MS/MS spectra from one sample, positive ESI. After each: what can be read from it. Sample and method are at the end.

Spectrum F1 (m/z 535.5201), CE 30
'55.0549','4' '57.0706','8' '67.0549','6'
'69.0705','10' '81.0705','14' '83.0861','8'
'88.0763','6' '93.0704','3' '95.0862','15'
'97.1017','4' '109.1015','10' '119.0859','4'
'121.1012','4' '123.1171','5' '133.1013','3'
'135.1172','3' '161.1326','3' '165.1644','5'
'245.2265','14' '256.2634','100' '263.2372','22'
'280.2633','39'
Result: Composition C34H67N2O2+; not identified further. A better scan would help confirm this. Confidence 0.92.
Annotated peaks: 57.0706 = C4H9+; 67.0549 = C5H7+; 69.0705 = C5H9+; 81.0705 = C6H9+; 83.0861 = C6H11+; 88.0763 = C4H10NO+; 95.0862 = C7H11+; 97.1017 = C7H13+; 109.1015 = C8H13+; 119.0859 = C9H11+; 123.1171 = C9H15+; 165.1644 = C12H21+; 245.2265 = C18H29+; 256.2634 = C16H34NO+; 263.2372 = C18H31O+

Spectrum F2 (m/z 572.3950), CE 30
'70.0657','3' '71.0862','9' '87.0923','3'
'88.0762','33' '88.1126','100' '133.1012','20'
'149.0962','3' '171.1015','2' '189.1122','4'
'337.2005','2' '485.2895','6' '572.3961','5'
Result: Low-mass fragments fit 133.1012 C10H13+, 88.1126 C5H14N+, 88.0762 C4H10NO+, 71.0862 C5H11+. No formula scored well. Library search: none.

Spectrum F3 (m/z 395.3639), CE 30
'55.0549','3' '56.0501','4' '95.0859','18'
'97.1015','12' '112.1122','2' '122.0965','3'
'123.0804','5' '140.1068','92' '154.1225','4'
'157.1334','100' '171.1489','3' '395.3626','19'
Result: Best ion formula, uncertain: C24H47N2O2+. Confidence 0.83.
Annotated peaks: 56.0501 = C3H6N+; 95.0859 = C7H11+; 97.1015 = C7H13+; 123.0804 = C8H11O+; 140.1068 = C8H14NO+; 154.1225 = C9H16NO+; 157.1334 = C8H17N2O+; 395.3626 = C24H47N2O2+ precursor

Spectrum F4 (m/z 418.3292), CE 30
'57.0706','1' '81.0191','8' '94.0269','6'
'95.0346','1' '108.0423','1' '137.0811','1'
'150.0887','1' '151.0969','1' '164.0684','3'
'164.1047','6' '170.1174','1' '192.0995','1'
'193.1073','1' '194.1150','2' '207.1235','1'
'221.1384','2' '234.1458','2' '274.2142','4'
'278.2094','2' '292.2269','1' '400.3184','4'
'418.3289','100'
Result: Low-mass fragments fit 151.0969 C6H15O4+, 137.0811 C5H13O4+, 57.0706 C4H9+. No formula scored well. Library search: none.

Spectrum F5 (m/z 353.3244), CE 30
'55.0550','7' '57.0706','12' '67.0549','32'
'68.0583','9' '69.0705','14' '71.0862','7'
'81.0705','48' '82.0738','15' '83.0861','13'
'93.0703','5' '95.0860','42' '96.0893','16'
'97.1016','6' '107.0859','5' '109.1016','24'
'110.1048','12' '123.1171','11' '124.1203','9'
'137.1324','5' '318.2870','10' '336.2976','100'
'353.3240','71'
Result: Losses from the precursor: NH3 to 336.2976, H2O + NH3 to 318.2870. Low-mass fragments fit 123.1171 C9H15+, 109.1016 C8H13+, 107.0859 C8H11+, 97.1016 C7H13+, 95.0860 C7H11+, 93.0703 C7H9+, 83.0861 C6H11+, 81.0705 C6H9+, 71.0862 C5H11+, 69.0705 C5H9+, 67.0549 C5H7+, 57.0706 C4H9+. No formula scored well. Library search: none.

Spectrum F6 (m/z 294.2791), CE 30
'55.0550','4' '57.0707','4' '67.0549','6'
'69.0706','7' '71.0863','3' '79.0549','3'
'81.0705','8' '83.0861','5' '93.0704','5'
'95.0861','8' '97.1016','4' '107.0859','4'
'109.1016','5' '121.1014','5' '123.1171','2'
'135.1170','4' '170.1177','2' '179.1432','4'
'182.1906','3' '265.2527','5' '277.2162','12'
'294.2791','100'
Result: Low-mass fragments fit 135.1170 C10H15+, 123.1171 C9H15+, 121.1014 C9H13+, 109.1016 C8H13+, 107.0859 C8H11+, 97.1016 C7H13+, 95.0861 C7H11+, 93.0704 C7H9+, 83.0861 C6H11+, 81.0705 C6H9+, 79.0549 C6H7+, 71.0863 C5H11+, 69.0706 C5H9+, 67.0549 C5H7+. No formula scored well. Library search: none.

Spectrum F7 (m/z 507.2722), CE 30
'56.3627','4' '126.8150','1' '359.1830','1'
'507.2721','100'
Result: Composition C29H40NaO6+; not identified further. Another ion of the same compound would help confirm this.

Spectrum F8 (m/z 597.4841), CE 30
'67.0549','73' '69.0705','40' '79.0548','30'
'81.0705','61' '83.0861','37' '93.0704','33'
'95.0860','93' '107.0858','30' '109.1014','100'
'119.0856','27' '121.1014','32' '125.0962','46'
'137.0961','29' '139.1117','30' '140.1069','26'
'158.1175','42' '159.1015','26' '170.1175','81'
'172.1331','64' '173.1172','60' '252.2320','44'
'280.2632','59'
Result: Low-mass fragments fit 139.1117 C9H15O+, 137.0961 C9H13O+, 125.0962 C8H13O+, 121.1014 C9H13+, 119.0856 C9H11+, 109.1014 C8H13+, 107.0858 C8H11+, 95.0860 C7H11+, 93.0704 C7H9+, 83.0861 C6H11+, 81.0705 C6H9+, 79.0548 C6H7+, 69.0705 C5H9+, 67.0549 C5H7+. No formula scored well. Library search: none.

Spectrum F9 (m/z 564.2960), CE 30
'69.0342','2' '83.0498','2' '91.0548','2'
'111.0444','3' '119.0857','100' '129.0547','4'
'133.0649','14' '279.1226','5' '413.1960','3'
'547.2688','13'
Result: Best ion formula, uncertain: C33H42NO7+. Confidence 0.60.
Annotated peaks: 119.0857 = C9H11+; 133.0649 = C9H9O+

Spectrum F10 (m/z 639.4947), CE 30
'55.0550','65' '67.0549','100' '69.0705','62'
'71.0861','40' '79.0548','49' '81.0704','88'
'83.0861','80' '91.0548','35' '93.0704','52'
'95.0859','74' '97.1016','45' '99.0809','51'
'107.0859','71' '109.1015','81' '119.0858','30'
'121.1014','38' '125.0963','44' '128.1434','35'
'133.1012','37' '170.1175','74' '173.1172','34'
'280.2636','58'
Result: Candidate ion formulas, none certain: C36H67N2O7+ 0.70. Assuming C36H67N2O7+: fragment formulas: 280.2636 C18H34NO+, 173.1172 C9H17O3+, 170.1175 C9H16NO2+, 133.1012 C10H13+, 128.1434 C8H18N+, 125.0963 C8H13O+, 121.1014 C9H13+, 119.0858 C9H11+, 109.1015 C8H13+, 107.0859 C8H11+, 99.0809 C6H11O+, 97.1016 C7H13+, 95.0859 C7H11+, 93.0704 C7H9+, 91.0548 C7H7+, 83.0861 C6H11+, 81.0704 C6H9+, 79.0548 C6H7+, 71.0861 C5H11+, 69.0705 C5H9+, 67.0549 C5H7+, 55.0550 C4H7+. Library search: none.

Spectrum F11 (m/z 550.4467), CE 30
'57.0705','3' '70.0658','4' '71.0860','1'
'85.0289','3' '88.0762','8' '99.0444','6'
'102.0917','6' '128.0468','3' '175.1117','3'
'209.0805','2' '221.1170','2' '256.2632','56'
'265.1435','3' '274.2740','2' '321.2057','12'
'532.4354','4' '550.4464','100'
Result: Best ion formula, uncertain: C33H60NO5+.

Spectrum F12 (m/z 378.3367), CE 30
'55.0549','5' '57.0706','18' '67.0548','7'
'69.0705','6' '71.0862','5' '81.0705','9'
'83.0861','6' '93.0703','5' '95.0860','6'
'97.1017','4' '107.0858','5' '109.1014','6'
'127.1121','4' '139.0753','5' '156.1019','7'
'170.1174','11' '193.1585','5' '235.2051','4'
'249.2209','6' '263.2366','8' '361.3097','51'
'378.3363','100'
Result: Composition C24H44NO2+; not identified further. Confidence 0.99.
Annotated peaks: 55.0549 = C4H7+; 57.0706 = C4H9+; 67.0548 = C5H7+; 69.0705 = C5H9+; 71.0862 = C5H11+; 81.0705 = C6H9+; 83.0861 = C6H11+; 93.0703 = C7H9+; 95.0860 = C7H11+; 97.1017 = C7H13+; 107.0858 = C8H11+; 109.1014 = C8H13+; 127.1121 = C8H15O+; 139.0753 = C8H11O2+; 156.1019 = C8H14NO2+; 170.1174 = C9H16NO2+; 193.1585 = C13H21O+; 378.3363 = C24H44NO2+ precursor

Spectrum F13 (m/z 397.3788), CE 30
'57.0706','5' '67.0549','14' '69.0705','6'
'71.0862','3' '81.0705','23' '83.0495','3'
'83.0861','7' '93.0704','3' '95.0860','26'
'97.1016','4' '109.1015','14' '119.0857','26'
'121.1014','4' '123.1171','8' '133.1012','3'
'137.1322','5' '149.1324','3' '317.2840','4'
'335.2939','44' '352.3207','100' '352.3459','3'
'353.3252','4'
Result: Low-mass fragments fit 123.1171 C9H15+, 119.0857 C9H11+, 109.1015 C8H13+, 95.0860 C7H11+, 83.0861 C6H11+, 81.0705 C6H9+, 69.0705 C5H9+, 67.0549 C5H7+. No formula scored well. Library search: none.

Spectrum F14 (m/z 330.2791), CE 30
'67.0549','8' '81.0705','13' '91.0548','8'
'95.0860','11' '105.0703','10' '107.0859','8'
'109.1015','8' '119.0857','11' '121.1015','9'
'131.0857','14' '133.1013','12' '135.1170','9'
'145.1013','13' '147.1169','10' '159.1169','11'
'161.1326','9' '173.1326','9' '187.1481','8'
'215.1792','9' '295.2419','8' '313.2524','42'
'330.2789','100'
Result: Composition C22H36NO+; not identified further. Confidence 0.99.
Annotated peaks: 67.0549 = C5H7+; 81.0705 = C6H9+; 91.0548 = C7H7+; 95.0860 = C7H11+; 105.0703 = C8H9+; 107.0859 = C8H11+; 109.1015 = C8H13+; 119.0857 = C9H11+; 121.1015 = C9H13+; 131.0857 = C10H11+; 133.1013 = C10H13+; 135.1170 = C10H15+; 145.1013 = C11H13+; 147.1169 = C11H15+; 159.1169 = C12H15+; 161.1326 = C12H17+; 173.1326 = C13H17+; 187.1481 = C14H19+; 215.1792 = C16H23+; 330.2789 = C22H36NO+ precursor

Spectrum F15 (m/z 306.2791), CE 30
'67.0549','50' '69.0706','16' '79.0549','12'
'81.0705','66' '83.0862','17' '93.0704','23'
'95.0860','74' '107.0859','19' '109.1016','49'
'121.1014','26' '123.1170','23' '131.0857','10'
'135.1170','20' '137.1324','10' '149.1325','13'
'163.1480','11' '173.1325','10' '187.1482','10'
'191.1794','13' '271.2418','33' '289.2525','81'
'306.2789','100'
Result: Composition C20H36NO+; not identified further. Confidence 0.99.
Annotated peaks: 67.0549 = C5H7+; 69.0706 = C5H9+; 79.0549 = C6H7+; 81.0705 = C6H9+; 83.0862 = C6H11+; 93.0704 = C7H9+; 95.0860 = C7H11+; 107.0859 = C8H11+; 109.1016 = C8H13+; 121.1014 = C9H13+; 123.1170 = C9H15+; 131.0857 = C10H11+; 135.1170 = C10H15+; 137.1324 = C10H17+; 149.1325 = C11H17+; 163.1480 = C12H19+; 191.1794 = C14H23+; 306.2789 = C20H36NO+ precursor

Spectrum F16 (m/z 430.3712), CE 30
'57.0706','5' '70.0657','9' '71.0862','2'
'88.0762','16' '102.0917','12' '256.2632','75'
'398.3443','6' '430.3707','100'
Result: Low-mass fragments fit 102.0917 C5H12NO+, 88.0762 C4H10NO+, 70.0657 C4H8N+, 57.0706 C4H9+. No formula scored well. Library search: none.

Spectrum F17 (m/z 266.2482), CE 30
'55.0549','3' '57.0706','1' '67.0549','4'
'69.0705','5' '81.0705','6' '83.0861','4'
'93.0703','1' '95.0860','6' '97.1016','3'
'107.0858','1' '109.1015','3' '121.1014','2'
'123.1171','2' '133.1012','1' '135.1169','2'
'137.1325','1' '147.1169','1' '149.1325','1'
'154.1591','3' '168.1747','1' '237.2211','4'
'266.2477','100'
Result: Tentatively the lipid FA 17:1;O amide (C17H33NO2, [M+H-H2O]+). Confidence 0.55.
Annotated peaks: 55.0549 = C4H7+; 57.0706 = C4H9+; 67.0549 = C5H7+; 69.0705 = C5H9+; 81.0705 = C6H9+; 83.0861 = C6H11+; 93.0703 = C7H9+; 95.0860 = C7H11+; 97.1016 = C7H13+; 107.0858 = C8H11+; 109.1015 = C8H13+; 121.1014 = C9H13+; 123.1171 = C9H15+; 133.1012 = C10H13+; 135.1169 = C10H15+; 137.1325 = C10H17+; 149.1325 = C11H17+; 154.1591 = C10H20N+; 168.1747 = C11H22N+; 266.2477 = C17H32NO+ precursor

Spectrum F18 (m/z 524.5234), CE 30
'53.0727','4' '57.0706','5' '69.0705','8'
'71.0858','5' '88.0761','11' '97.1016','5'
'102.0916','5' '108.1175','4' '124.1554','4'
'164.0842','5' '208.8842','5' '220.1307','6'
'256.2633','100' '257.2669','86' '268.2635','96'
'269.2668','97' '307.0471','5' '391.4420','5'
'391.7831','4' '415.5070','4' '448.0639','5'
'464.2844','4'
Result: Composition C33H67N2O2+; not identified further. What was isolated is the M+1 isotope of that ion.

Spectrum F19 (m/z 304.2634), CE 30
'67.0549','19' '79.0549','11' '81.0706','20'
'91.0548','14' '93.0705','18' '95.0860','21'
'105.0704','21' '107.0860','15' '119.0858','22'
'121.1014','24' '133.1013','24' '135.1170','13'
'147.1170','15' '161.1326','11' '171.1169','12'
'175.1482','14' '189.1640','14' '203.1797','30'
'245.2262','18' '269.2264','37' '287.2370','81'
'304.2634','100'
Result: Tentatively the lipid FA 20:4 amide (C20H33NO, [M+H]+). Confidence 0.52.
Annotated peaks: 67.0549 = C5H7+; 79.0549 = C6H7+; 81.0706 = C6H9+; 91.0548 = C7H7+; 93.0705 = C7H9+; 95.0860 = C7H11+; 105.0704 = C8H9+; 107.0860 = C8H11+; 119.0858 = C9H11+; 121.1014 = C9H13+; 133.1013 = C10H13+; 135.1170 = C10H15+; 147.1170 = C11H15+; 161.1326 = C12H17+; 175.1482 = C13H19+; 189.1640 = C14H21+; 203.1797 = C15H23+; 269.2264 = C20H29+; 287.2370 = C20H31O+; 304.2634 = C20H34NO+ precursor

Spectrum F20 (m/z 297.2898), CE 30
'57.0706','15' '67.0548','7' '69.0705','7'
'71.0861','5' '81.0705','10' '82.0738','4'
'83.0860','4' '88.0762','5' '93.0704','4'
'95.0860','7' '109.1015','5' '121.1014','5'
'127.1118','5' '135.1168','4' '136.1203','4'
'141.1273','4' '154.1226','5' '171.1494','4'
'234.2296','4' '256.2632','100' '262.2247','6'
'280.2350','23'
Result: Low-mass fragments fit 127.1118 C8H15O+, 109.1015 C8H13+, 95.0860 C7H11+, 88.0762 C4H10NO+, 81.0705 C6H9+, 71.0861 C5H11+, 69.0705 C5H9+, 67.0548 C5H7+, 57.0706 C4H9+. No formula scored well. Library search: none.

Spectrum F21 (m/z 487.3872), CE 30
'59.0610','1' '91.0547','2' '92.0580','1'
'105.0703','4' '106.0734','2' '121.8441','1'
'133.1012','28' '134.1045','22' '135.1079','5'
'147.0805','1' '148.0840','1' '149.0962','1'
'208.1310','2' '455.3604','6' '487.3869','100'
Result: Low-mass fragments fit 133.1012 C10H13+, 105.0703 C8H9+, 91.0547 C7H7+. No formula scored well. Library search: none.

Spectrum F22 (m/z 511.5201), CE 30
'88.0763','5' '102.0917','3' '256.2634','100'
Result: Composition C32H67N2O2+; not identified further.
